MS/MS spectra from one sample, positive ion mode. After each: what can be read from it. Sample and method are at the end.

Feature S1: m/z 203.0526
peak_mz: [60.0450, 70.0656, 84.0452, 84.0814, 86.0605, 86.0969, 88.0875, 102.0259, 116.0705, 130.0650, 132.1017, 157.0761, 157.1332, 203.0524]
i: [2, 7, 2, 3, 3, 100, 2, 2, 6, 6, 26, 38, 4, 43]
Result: By mass alone: 157.0761 C10H9N2+, 130.0650 C9H8N+. No confident formula. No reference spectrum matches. tR 0.4 min.

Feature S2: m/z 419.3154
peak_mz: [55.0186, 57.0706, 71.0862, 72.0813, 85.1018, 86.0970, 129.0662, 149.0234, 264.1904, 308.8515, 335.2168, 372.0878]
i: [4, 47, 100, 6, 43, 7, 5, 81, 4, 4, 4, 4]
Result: Ion C26H43O4+, likely [M+H]+ of C26H42O4; structure open. Class: Benzene and substituted derivatives. tR 0.4 min.
Candidates for C26H42O4 [M+H]+, with the chance of each: Diisononyl phthalate, CC(C)CCCCCCOC(=O)c1ccccc1C(=O)OCCCCCCC(C)C (0.30) | Bis(3,5,5-trimethylhexyl) phthalate, CC(CCOC(=O)c1ccccc1C(=O)OCCC(C)CC(C)(C)C)CC(C)(C)C (0.05) | bis(2,4-dimethylheptyl) benzene-1,2-dicarboxylate, CCCC(C)CC(C)COC(=O)c1ccccc1C(=O)OCC(C)CC(C)CCC (0.03) | none of these (0.62)
Peak assignments: 57.0706 = C4H9+ | 71.0862 = C5H11+ | 85.1018 = C6H13+ | 149.0234 = C8H5O3+

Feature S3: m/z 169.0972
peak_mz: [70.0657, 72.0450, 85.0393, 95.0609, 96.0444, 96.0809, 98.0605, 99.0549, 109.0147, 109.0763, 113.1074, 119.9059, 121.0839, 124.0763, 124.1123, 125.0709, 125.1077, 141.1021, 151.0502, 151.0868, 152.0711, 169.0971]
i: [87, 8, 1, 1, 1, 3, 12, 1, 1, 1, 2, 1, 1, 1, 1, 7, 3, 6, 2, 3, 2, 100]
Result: [M+H]+ of C8H12N2O2, probably Cyclo(-Ala-Pro), CC1N=C(O)C2CCCN2C1=O. tR 0.4 min.
Candidates for C8H12N2O2 [M+H]+, with the chance of each: Cyclo(-Ala-Pro), CC1N=C(O)C2CCCN2C1=O (0.70) | none of these (0.30)
Peak assignments: 70.0657 = C4H8N+ pyrrolinium (proline/pyrrolidine immonium) | 72.0450 = C3H6NO+ loss of C5H7NO | 98.0605 = C5H8NO+ loss of C3H5NO | 125.0709 = C6H9N2O+ loss of C2H4O | 141.1021 = C7H13N2O+ loss of CO | 169.0971 = C8H13N2O2+ precursor

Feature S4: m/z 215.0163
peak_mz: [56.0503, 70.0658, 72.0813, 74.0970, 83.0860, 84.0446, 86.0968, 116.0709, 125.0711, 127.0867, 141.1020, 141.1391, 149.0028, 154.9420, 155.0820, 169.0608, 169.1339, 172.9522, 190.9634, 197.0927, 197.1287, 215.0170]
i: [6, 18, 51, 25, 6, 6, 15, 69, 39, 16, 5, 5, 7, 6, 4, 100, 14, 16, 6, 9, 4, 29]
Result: Reads as inorganic or metal-containing ion. A better scan would help confirm this. tR 0.4 min.

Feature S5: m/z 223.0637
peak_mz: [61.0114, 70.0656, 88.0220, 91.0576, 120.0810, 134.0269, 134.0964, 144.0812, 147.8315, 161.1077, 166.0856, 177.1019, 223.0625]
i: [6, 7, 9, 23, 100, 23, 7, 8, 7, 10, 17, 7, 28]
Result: By mass alone: 144.0812 C10H10N+, 134.0964 C9H12N+, 120.0810 C8H10N+, 70.0656 C4H8N+. Commonly read as 120.0810 (phenylalanine immonium), though other structures fit. No confident formula. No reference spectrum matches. tR 0.5 min.

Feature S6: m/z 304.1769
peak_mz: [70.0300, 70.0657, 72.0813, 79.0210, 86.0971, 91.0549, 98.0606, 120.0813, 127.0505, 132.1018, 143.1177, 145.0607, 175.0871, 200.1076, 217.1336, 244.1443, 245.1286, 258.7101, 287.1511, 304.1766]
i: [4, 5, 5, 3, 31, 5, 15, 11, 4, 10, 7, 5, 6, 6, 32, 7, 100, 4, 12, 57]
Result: [M+H]+ of C15H21N5O2; probably N=C(N)NCCCC1NC(=O)C(Cc2ccccc2)NC1=O or a near isomer. Class: Carboxylic acids and derivatives. tR 0.5 min.
Candidates for C15H21N5O2 [M+H]+, with the chance of each: N=C(N)NCCCC1NC(=O)C(Cc2ccccc2)NC1=O (0.73) | none of these (0.27)
Peak assignments: 70.0657 = C4H8N+ | 72.0813 = C4H10N+ | 86.0971 = C5H12N+ | 91.0549 = C7H7+ | 98.0606 = C5H8NO+ | 120.0813 = C8H10N+ loss of C7H12N4O2 | 127.0505 = C5H7N2O2+ loss of C10H15N3 | 132.1018 = C6H14NO2+ loss of C9H8N4 | 143.1177 = C7H15N2O+ loss of C8H7N3O | 175.0871 = C10H11N2O+ loss of C5H11N3O | 200.1076 = C13H14NO+ loss of C2H8N4O | 217.1336 = C13H17N2O+ loss of C2H5N3O | 244.1443 = C14H18N3O+ loss of CH4N2O | 245.1286 = C14H17N2O2+ loss of CH5N3 | 287.1511 = C15H19N4O2+ loss of NH3 | 304.1766 = C15H22N5O2+ precursor

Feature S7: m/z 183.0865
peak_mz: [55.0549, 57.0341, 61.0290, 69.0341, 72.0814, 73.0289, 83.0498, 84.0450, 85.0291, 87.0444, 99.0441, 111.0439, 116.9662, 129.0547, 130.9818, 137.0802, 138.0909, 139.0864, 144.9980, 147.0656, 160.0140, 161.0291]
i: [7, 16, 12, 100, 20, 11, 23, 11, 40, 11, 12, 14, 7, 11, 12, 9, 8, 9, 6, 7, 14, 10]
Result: Tentatively Mannitol, OCC(O)C(O)C(O)C(O)CO or a related isomer (C6H14O6, [M+H]+). tR 0.5 min.
Candidates for C6H14O6 [M+H]+, with the chance of each: Mannitol, OCC(O)C(O)C(O)C(O)CO (0.67) | 3-[(1S)-1,2-dihydroxyethoxy]butane-1,2,4-triol, OCC(O)OC(CO)C(O)CO (0.04) | hexane-1,1,2,3,4,6-hexol, OCCC(O)C(O)C(O)C(O)O (0.04) | hexane-1,1,2,4,5,6-hexol, OCC(O)C(O)CC(O)C(O)O (0.03) | none of these (0.22)
Peak assignments: 55.0549 = C4H7+ loss of C2H8O6 | 57.0341 = C3H5O+ loss of C3H10O5 | 61.0290 = C2H5O2+ loss of C4H10O4 | 69.0341 = C4H5O+ loss of C2H10O5 | 73.0289 = C3H5O2+ loss of C3H10O4 | 83.0498 = C5H7O+ loss of CH8O5 | 85.0291 = C4H5O2+ loss of C2H10O4 | 87.0444 = C4H7O2+ loss of C2H8O4 | 99.0441 = C5H7O2+ loss of CH8O4 | 111.0439 = C6H7O2+ loss of H8O4 | 129.0547 = C6H9O3+ loss of 3 H2O | 137.0802 = C5H13O4+ loss of CH2O2 | 147.0656 = C6H11O4+ loss of 2 H2O

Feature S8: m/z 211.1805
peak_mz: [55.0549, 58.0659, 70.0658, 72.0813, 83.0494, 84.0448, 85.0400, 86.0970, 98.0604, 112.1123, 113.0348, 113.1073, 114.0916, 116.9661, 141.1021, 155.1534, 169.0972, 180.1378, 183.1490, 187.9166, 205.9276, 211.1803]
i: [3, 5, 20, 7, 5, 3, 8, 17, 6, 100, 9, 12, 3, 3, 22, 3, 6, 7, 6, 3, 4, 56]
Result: Ion C12H23N2O+, likely [M+H]+ of C12H22N2O; structure open. tR 0.6 min.
Peak assignments: 58.0659 = C3H8N+ loss of C9H15NO | 70.0658 = C4H8N+ loss of C8H15NO | 72.0813 = C4H10N+ loss of C8H13NO | 83.0494 = C5H7O+ loss of C7H16N2 | 85.0400 = C3H5N2O+ loss of C9H18 | 86.0970 = C5H12N+ loss of C7H11NO | 98.0604 = C5H8NO+ loss of C7H15N | 112.1123 = C7H14N+ loss of C5H9NO | 113.1073 = C6H13N2+ loss of C6H10O | 141.1021 = C7H13N2O+ loss of C5H10 | 180.1378 = C11H18NO+ loss of CH5N | 183.1490 = C10H19N2O+ loss of C2H4 | 211.1803 = C12H23N2O+ precursor

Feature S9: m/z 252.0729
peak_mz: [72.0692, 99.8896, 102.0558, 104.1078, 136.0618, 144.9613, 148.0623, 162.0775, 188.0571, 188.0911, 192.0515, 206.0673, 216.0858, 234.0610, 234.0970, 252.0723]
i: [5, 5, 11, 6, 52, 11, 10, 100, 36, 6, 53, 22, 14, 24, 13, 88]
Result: [M+H]+ of C9H9N5O4; best candidate, uncertain: 2-(9H-purin-6-ylamino)butanedioic acid, O=C(O)CC(Nc1ncnc2[nH]cnc12)C(=O)O. tR 0.6 min.
Candidates for C9H9N5O4 [M+H]+, with the chance of each: 2-(9H-purin-6-ylamino)butanedioic acid, O=C(O)CC(Nc1ncnc2[nH]cnc12)C(=O)O (0.69) | none of these (0.31)
Peak assignments: 136.0618 = C5H6N5+ loss of C4H4O4 | 148.0623 = C6H6N5+ loss of C3H4O4 | 162.0775 = C7H8N5+ loss of C2H2O4 | 188.0571 = C8H6N5O+ loss of CH2O2 + H2O | 192.0515 = C7H6N5O2+ loss of C2H4O2 | 206.0673 = C8H8N5O2+ loss of CH2O2 | 252.0723 = C9H10N5O4+ precursor

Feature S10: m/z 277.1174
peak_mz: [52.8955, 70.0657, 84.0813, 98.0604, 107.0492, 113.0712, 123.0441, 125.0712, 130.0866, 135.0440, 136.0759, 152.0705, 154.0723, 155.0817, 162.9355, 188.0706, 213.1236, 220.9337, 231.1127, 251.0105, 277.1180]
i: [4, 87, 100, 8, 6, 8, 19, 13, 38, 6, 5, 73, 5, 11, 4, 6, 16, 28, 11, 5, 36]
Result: Tentatively JS-3, O=C1NC(Cc2ccc(O)c(O)c2)C(=O)N2CCCC12 or a related isomer (C14H16N2O4, [M+H]+). tR 0.7 min.
Candidates for C14H16N2O4 [M+H]+, with the chance of each: JS-3, O=C1NC(Cc2ccc(O)c(O)c2)C(=O)N2CCCC12 (0.57) | none of these (0.43)
Peak assignments: 70.0657 = C4H8N+ | 84.0813 = C5H10N+ loss of C9H7NO4 | 98.0604 = C5H8NO+ loss of C9H9NO3 | 107.0492 = C7H7O+ loss of C7H10N2O3 | 113.0712 = C5H9N2O+ loss of C9H8O3 | 123.0441 = C7H7O2+ loss of C7H10N2O2 | 125.0712 = C6H9N2O+ loss of C8H8O3 | 130.0866 = C6H12NO2+ loss of C8H5NO2 | 135.0440 = C8H7O2+ loss of C6H10N2O2 | 136.0759 = C8H10NO+ loss of C6H7NO3 | 152.0705 = C8H10NO2+ loss of C6H7NO2 | 155.0817 = C7H11N2O2+ loss of C7H6O2 | 188.0706 = C11H10NO2+ loss of C3H7NO2 | 231.1127 = C13H15N2O2+ loss of CH2O2 | 277.1180 = C14H17N2O4+ precursor

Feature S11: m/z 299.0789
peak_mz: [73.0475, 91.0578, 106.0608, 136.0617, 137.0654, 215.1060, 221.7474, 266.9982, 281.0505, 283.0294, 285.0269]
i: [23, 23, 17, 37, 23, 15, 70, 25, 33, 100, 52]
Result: Tentative composition C14H16KN2O3+. This ion alone may not settle the call. tR 0.7 min.

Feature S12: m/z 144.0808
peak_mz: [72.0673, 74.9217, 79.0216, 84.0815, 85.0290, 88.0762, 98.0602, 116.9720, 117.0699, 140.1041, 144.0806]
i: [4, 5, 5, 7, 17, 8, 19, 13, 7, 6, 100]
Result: The ion is C10H10N+. A better scan would help confirm this. tR 0.8 min.

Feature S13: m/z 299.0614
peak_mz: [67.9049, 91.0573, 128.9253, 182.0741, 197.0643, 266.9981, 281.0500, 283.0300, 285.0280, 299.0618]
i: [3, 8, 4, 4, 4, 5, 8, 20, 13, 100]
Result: Reads as metal adduct ion. tR 0.8 min.

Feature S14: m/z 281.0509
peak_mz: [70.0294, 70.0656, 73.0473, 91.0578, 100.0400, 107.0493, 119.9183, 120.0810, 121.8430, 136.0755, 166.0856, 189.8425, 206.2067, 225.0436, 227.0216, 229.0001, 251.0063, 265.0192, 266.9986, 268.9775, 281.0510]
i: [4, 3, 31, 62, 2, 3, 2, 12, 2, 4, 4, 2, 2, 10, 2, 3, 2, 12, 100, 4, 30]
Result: Reads as siloxane background ion. tR 0.8 min.

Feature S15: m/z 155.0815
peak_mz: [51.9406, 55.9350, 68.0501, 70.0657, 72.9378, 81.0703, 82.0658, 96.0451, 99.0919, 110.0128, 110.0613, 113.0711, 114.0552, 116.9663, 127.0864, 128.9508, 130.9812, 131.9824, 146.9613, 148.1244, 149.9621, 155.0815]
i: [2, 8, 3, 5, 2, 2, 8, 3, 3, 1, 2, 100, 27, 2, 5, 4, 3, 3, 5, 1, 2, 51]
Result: Ion C7H11N2O2+, likely [M+H]+ of C7H10N2O2; structure open. tR 0.8 min.
Peak assignments: 70.0657 = C4H8N+ loss of C3H3NO2 | 82.0658 = C5H8N+ loss of C2H3NO2 | 113.0711 = C5H9N2O+ loss of C2H2O | 114.0552 = C5H8NO2+ loss of C2H3N | 127.0864 = C6H11N2O+ loss of CO | 155.0815 = C7H11N2O2+ precursor

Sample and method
The study covers: Botrytis cinerea, Bacillus subtilis
Instrument: Q Exactive HF
Preparation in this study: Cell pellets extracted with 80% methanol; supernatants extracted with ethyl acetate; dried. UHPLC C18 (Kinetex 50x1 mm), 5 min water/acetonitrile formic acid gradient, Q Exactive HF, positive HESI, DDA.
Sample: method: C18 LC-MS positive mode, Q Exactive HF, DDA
Title: Botrytis-Bacillus - Interaction
